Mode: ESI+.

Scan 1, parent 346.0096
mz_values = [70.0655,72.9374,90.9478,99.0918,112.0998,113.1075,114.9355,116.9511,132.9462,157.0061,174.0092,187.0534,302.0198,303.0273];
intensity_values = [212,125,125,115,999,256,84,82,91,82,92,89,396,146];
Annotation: Probably not a sample metabolite as such: iron adduct ion, FeC10H14N2O8+. Retention 1.0 min.

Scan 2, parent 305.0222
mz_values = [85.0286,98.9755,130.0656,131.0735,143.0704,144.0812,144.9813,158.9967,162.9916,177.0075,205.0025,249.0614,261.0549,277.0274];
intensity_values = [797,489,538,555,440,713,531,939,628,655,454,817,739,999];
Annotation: Likely metal adduct ion. Retention 1.0 min.

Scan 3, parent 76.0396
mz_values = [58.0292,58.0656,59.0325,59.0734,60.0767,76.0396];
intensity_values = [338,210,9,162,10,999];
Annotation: Best ion formula, uncertain: C2H6NO2+. This scan alone may not settle the call. Retention 1.0 min.

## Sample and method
Organism or sample type: Mus musculus
Acquired on: Q Exactive
Preparation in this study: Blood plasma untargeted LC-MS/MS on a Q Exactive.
Material: blood plasma
Time: 10 weeks
Title: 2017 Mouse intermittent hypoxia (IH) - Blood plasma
Tags: intermittent hypoxia, Blood plasma
Repository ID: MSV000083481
